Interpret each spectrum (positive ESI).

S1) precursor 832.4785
100.1132 / 5% [C6H14N+]; 114.0572 / 3%; 135.0023 / 3% [C2H3N2O5+]; 160.0727 / 3%; 170.0411 / 3%; 177.1020 / 5% [C10H13N2O+];
225.1095 / 4%; 331.2171 / 3%; 350.8974 / 4%; 351.1622 / 3%; 354.2646 / 3%; 355.2729 / 3%;
358.2238 / 4%; 373.7152 / 3%; 379.9815 / 4%; 404.2147 / 8%; 405.2175 / 4%; 422.2346 / 3%;
437.1562 / 4%; 451.3343 / 4%; 452.2565 / 3%; 588.1631 / 4%; 671.3942 / 3%; 700.7502 / 3%;
708.3573 / 6%; 760.8293 / 4%; 761.4424 / 10%; 762.4420 / 9%; 763.4565 / 5%; 764.4609 / 5%;
786.5091 / 3%; 812.5011 / 3%; 828.3322 / 3%; 829.5870 / 3%; 830.5159 / 4%; 832.4802 / 100% [C44H67N5NaO9+ precursor]
Result: Best ion formula, uncertain: C44H67N5NaO9+. A better scan would help confirm this. tR 7.3 min.
Structure candidates for C44H67N5O9 [M+Na]+, most likely first: Pitipeptolide B, C=CCCCC1OC(=O)CNC(=O)C(C(C)CC)NC(=O)C2CCCN2C(=O)C(C(C)CC)OC(=O)C(Cc2ccccc2)N(C)C(=O)C(C(C)C)NC(=O)C1(C)C, p=0.24; something else, p=0.76

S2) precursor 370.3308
106.0864 / 10% [C4H12NO2+]; 125.1326 / 2%; 128.0711 / 2%; 135.1143 / 3%; 148.0059 / 2%; 236.1559 / 2%;
273.2462 / 2%; 290.2890 / 2%; 292.3033 / 2%; 301.1731 / 2%; 307.1877 / 2%; 308.8573 / 2%;
338.3053 / 58% [C21H40NO2+ (loss of CH4O)]; 339.3068 / 16%; 340.3139 / 2%; 352.3192 / 32% [C22H42NO2+ (loss of H2O)]; 353.3205 / 8%; 354.3186 / 4%;
368.6920 / 2%; 370.3306 / 100% [C22H44NO3+ precursor]
Result: Ion C22H44NO3+, likely [M+H]+ of C22H43NO3; structure open. tR 8.1 min.

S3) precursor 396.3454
95.0880 / 7%; 100.0774 / 8% [C5H10NO+]; 109.1022 / 9% [C8H13+]; 121.0645 / 9% [C8H9O+]; 123.1172 / 9% [C9H15+]; 125.1349 / 9%;
128.0745 / 7%; 135.1157 / 12% [C10H15+]; 145.1051 / 9%; 147.0801 / 11% [C10H11O+]; 156.0997 / 11%; 157.1034 / 8%;
159.0922 / 9%; 161.0967 / 8% [C11H13O+]; 178.1206 / 8% [C11H16NO+]; 186.1097 / 8%; 190.0792 / 8%; 191.1371 / 8%;
204.8403 / 8%; 221.2296 / 12%; 275.2712 / 10% [C20H35+]; 277.2896 / 30% [C20H37+]; 283.9391 / 8%; 285.2533 / 9%;
292.1980 / 8%; 293.2862 / 12% [C20H37O+]; 303.2622 / 8%; 321.2796 / 12% [C21H37O2+ (loss of C3H9NO)]; 327.9402 / 7%; 350.3461 / 10%;
378.3371 / 75% [C24H44NO2+ (loss of H2O)]; 379.3378 / 18%; 380.3468 / 10%; 393.2080 / 8%; 394.2109 / 12%; 396.3470 / 100% [C24H46NO3+ precursor]
Result: Best ion formula, uncertain: C24H46NO3+. tR 9.4 min.

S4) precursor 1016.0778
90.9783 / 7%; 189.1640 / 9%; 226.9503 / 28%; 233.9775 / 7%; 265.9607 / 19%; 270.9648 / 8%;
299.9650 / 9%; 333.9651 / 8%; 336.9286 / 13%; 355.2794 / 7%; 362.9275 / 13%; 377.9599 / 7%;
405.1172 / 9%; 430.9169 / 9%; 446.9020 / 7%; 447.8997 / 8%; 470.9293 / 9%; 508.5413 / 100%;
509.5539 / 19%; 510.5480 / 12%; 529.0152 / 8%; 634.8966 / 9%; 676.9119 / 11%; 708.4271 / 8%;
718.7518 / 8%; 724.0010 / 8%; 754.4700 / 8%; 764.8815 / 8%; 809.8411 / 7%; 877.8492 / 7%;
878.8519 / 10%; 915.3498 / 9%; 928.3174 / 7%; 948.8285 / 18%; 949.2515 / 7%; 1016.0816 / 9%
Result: Best ion formula, uncertain: C68H139N2O2+. This ion alone may not settle the call. tR 11.8 min.

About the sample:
Species: Cyanobacteria
Instrument: maXis
Preparation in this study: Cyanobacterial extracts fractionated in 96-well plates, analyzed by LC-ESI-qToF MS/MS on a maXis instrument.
Method: LC-ESI-qToF MS/MS, maXis
Dataset: Cyanobacteria
MassIVE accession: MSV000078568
